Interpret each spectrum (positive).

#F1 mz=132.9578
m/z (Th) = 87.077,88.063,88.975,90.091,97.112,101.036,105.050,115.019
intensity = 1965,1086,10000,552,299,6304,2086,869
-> Reads as inorganic or metal-containing ion. This scan alone may not settle the call. RT = 504 s

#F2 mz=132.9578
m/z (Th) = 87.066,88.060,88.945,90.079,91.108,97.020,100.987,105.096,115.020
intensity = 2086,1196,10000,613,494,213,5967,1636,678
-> Reads as inorganic or metal-containing ion. This scan alone may not settle the call. RT = 500 s

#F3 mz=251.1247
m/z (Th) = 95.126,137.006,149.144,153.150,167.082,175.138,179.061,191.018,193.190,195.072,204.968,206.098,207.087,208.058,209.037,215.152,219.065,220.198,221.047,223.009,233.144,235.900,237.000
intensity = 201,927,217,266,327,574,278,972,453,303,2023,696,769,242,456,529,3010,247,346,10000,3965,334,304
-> Tentative composition C12H20NaO4+. This ion alone may not settle the call. Much of the strong signal is not assigned to this ion. RT = 506 s

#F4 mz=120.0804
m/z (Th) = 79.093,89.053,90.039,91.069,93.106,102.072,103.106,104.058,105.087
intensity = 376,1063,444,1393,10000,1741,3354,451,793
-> Tentative composition C8H10N+. This scan alone may not settle the call. Much of the strong signal is not assigned to this ion. RT = 501 s

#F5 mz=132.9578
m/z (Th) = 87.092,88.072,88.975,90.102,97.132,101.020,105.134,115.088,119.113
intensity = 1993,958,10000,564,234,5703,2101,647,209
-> Reads as inorganic or metal-containing ion. This scan alone may not settle the call. RT = 505 s

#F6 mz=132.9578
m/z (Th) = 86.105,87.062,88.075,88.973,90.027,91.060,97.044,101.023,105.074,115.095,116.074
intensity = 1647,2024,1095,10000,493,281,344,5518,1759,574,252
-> Reads as inorganic or metal-containing ion. This scan alone may not settle the call. RT = 499 s

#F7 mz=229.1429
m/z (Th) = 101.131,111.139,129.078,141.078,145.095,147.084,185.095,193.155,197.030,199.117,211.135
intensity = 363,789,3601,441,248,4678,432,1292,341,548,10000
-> Tentative composition C12H21O4+. This scan alone may not settle the call. RT = 504 s.
Assigned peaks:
  211.135 C12H19O3+

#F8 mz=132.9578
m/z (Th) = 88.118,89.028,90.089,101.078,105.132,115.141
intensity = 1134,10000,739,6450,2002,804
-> Reads as inorganic or metal-containing ion. This scan alone may not settle the call. RT = 506 s

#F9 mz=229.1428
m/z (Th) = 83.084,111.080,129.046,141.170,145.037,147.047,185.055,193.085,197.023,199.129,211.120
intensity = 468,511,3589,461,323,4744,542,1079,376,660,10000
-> Tentative composition C12H21O4+. This scan alone may not settle the call. Much of the strong signal is not assigned to this ion. RT = 506 s

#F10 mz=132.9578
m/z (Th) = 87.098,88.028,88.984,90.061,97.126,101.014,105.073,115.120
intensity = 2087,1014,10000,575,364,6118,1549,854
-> Reads as inorganic or metal-containing ion. This scan alone may not settle the call. RT = 502 s

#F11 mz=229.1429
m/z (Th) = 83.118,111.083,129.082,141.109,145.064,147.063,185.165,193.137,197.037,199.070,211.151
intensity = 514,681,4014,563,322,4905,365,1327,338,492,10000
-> Tentative composition C12H21O4+. This scan alone may not settle the call. Much of the strong signal is not assigned to this ion. RT = 503 s

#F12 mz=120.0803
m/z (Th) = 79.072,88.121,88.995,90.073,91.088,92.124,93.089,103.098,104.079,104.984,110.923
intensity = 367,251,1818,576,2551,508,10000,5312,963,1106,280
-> Tentative composition C8H10N+. This scan alone may not settle the call. Much of the strong signal is not assigned to this ion. RT = 502 s

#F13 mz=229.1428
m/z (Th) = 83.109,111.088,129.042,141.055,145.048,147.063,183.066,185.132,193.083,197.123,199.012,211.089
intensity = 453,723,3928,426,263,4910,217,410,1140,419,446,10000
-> Composition C12H21O4+; not identified further. This scan alone may not settle the call. Much of the strong signal is not assigned to this ion. RT = 502 s

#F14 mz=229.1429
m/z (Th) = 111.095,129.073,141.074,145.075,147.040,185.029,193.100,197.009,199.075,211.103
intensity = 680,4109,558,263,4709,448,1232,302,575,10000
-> Composition C12H21O4+; not identified further. This scan alone may not settle the call. Much of the strong signal is not assigned to this ion. RT = 505 s

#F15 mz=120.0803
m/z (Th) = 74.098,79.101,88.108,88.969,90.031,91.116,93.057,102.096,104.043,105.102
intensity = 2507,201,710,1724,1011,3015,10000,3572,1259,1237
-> Tentative composition C8H10N+. This scan alone may not settle the call. Much of the strong signal is not assigned to this ion. RT = 503 s

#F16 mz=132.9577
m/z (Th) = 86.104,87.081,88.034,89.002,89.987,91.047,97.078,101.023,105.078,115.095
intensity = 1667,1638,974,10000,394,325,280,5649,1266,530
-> Reads as inorganic or metal-containing ion. This scan alone may not settle the call. RT = 503 s

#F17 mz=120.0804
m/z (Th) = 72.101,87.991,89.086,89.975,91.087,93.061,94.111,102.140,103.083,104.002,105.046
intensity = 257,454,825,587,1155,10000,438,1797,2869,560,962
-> Tentative composition C8H10N+. This scan alone may not settle the call. Much of the strong signal is not assigned to this ion. RT = 499 s

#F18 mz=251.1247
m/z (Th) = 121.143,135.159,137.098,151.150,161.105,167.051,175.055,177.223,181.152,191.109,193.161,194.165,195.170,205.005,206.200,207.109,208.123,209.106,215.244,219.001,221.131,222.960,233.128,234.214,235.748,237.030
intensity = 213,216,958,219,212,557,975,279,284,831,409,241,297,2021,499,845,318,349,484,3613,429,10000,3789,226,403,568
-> Tentative composition C12H20NaO4+. This ion alone may not settle the call. Much of the strong signal is not assigned to this ion. RT = 505 s

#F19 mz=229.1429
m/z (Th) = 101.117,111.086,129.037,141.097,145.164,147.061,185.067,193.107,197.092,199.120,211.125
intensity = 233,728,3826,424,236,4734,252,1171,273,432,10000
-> Composition C12H21O4+; not identified further. This scan alone may not settle the call. Much of the strong signal is not assigned to this ion. RT = 501 s

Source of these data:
Organism: Homo sapiens
MS platform: LTQ Orbitrap Velos (Thermo Scientific)
Material: maternal plasma
Project: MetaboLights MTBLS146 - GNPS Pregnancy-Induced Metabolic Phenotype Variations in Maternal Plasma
